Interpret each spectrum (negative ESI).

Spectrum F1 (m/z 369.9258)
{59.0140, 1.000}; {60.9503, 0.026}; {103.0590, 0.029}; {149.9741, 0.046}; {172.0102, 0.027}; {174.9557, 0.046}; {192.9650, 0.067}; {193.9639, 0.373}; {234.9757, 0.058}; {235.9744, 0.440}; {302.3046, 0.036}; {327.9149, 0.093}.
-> Likely inorganic or metal-containing ion. Estimated probability 0.80. RT 119 s. CE 40.

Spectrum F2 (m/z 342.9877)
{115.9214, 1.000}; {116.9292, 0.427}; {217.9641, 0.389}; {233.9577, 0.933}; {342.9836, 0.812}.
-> Likely inorganic or metal-containing ion. Estimated probability 0.80. RT 121 s. CE 40.

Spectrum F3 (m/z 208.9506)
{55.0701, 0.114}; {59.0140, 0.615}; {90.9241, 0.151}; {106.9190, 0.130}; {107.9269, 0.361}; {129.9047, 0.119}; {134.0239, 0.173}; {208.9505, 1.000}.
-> Likely inorganic or metal-containing ion. A better scan would help confirm this. Estimated probability 0.78. RT 122 s. CE 40.

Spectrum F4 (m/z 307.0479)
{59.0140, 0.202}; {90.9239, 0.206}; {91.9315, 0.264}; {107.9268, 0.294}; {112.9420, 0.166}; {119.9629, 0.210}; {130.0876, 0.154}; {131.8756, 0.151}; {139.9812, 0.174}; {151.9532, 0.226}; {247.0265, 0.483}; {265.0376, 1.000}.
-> Ion formula probably C14H11O8-. Some main peaks are unassigned, so the spectrum may be mixed. RT 126 s. CE 40.

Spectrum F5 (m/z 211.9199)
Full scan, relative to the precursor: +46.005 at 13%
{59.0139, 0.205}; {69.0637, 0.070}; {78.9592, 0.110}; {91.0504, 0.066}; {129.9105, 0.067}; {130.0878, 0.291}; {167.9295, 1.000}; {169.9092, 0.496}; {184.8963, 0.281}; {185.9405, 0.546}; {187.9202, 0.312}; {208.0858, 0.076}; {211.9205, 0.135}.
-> Likely inorganic or metal-containing ion. Estimated probability 0.80. RT 126 s. CE 40.

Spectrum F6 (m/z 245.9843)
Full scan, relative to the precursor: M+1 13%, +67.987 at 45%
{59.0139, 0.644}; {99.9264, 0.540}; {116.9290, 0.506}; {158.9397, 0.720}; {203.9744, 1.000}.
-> Likely inorganic or metal-containing ion. Estimated probability 0.80. RT 126 s. CE 40.

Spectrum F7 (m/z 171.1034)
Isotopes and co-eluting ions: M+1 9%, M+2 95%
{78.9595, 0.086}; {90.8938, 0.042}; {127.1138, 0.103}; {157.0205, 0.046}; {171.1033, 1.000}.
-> The ion is C9H15O3-. RT 127 s. CE 40.

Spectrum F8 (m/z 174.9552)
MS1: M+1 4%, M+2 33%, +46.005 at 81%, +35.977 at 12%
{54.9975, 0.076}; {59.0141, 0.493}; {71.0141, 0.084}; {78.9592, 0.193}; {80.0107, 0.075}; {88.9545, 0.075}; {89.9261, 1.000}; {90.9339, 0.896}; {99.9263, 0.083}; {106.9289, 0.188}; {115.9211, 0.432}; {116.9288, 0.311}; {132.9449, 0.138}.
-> Likely inorganic or metal-containing ion. Estimated probability 0.80. RT 127 s. CE 40.

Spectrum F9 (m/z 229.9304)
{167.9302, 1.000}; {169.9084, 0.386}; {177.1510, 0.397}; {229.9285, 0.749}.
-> Likely inorganic or metal-containing ion. A better scan would help confirm this. Estimated probability 0.78. RT 127 s. CE 40.

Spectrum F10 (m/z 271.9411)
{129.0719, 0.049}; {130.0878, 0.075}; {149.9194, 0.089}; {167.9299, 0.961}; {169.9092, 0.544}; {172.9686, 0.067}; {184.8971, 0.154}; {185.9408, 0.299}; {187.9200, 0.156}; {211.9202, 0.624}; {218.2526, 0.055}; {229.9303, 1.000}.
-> Likely inorganic or metal-containing ion. Estimated probability 0.80. RT 128 s. CE 40.

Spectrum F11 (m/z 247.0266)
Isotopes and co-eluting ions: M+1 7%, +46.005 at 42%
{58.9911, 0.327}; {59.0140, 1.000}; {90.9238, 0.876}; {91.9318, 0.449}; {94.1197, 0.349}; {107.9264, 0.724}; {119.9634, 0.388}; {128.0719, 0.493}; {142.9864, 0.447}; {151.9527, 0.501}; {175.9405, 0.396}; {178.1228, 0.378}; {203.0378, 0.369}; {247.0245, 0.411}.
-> Likely inorganic or metal-containing ion. Estimated probability 0.80. RT 128 s. CE 40.

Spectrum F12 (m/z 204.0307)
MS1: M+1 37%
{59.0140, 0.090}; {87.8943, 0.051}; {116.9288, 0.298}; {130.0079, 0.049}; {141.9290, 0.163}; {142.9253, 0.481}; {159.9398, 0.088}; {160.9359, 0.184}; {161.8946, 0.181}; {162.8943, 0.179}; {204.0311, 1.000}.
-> Likely inorganic or metal-containing ion. Estimated probability 0.80. RT 129 s. CE 40.

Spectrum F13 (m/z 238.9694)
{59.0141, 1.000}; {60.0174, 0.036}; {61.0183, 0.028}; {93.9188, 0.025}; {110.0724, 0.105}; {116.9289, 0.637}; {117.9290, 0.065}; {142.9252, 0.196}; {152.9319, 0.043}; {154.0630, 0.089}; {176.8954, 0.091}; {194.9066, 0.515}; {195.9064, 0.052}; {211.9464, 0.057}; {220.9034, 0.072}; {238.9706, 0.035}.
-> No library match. No confident formula. The spectrum may be mixed. RT 130 s. CE 40.

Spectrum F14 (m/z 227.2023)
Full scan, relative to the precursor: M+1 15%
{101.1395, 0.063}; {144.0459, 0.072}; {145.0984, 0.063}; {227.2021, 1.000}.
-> The ion is C14H27O2-. RT 131 s. CE 40.

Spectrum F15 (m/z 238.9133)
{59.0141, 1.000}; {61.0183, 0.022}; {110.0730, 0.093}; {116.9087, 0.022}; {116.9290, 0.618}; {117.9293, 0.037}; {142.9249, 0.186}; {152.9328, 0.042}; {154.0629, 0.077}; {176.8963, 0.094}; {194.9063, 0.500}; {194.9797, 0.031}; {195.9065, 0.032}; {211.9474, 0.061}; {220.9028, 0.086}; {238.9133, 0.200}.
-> Likely inorganic or metal-containing ion. Estimated probability 0.80. The spectrum may be mixed. RT 131 s. CE 40.

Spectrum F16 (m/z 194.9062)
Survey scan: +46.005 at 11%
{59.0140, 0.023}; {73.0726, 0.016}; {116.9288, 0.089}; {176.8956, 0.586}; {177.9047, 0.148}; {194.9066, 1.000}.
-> Likely inorganic or metal-containing ion. Estimated probability 0.80. RT 131 s. CE 40.

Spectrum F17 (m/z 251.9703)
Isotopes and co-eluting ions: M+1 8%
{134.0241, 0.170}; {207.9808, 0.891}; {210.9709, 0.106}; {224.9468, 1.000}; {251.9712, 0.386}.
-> Likely inorganic or metal-containing ion. Estimated probability 0.80. RT 132 s. CE 40.

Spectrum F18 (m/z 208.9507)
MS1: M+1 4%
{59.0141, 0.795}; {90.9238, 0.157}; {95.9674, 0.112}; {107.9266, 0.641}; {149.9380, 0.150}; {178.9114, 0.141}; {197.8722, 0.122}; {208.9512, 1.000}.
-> Likely inorganic or metal-containing ion. Estimated probability 0.80. RT 133 s. CE 40.

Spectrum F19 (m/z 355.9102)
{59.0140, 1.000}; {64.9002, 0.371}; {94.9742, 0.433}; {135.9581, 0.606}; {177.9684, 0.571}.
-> Likely inorganic or metal-containing ion. Estimated probability 0.65. RT 133 s. CE 40.

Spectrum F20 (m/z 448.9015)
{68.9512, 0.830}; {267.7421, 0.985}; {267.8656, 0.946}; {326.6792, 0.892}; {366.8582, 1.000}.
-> Likely inorganic or metal-containing ion. Estimated probability 0.65. RT 134 s. CE 40.

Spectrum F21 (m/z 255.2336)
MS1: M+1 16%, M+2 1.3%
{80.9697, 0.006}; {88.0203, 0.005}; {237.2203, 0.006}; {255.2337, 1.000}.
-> Ion formula probably C16H31O2-. RT 134 s. CE 40.

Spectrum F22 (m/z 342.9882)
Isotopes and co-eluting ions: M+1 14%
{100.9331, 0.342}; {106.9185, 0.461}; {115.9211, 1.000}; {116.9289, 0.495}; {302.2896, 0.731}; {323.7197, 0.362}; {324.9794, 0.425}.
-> Likely inorganic or metal-containing ion. Estimated probability 0.65. RT 135 s. CE 40.

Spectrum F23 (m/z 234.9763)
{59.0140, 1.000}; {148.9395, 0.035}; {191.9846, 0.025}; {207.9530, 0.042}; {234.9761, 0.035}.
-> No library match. Formula candidates: C6H4ClN2O6- (79% of fragment height). RT 136 s. CE 40.

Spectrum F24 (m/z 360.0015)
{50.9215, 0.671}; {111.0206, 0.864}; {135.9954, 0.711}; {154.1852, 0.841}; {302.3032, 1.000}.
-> Likely inorganic or metal-containing ion. A better scan would help confirm this. Estimated probability 0.78. RT 138 s. CE 40.

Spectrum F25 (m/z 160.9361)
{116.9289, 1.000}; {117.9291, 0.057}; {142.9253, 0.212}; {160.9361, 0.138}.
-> Likely inorganic or metal-containing ion. Estimated probability 0.80. RT 138 s. CE 40.

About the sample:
Source: Mus musculus
Instrument: Thermo Q Exactive HF hybrid Orbitrap
Material: anterior cingulate cortex
Genotype: Shank3b knockout
Run details: sample source: Anterior Cingulate Cortex; treatment: KO; chromatography: Reversed phase; Thermo Hypersil GOLD aQ (100 x 2.1mm,1.9um)
Dataset: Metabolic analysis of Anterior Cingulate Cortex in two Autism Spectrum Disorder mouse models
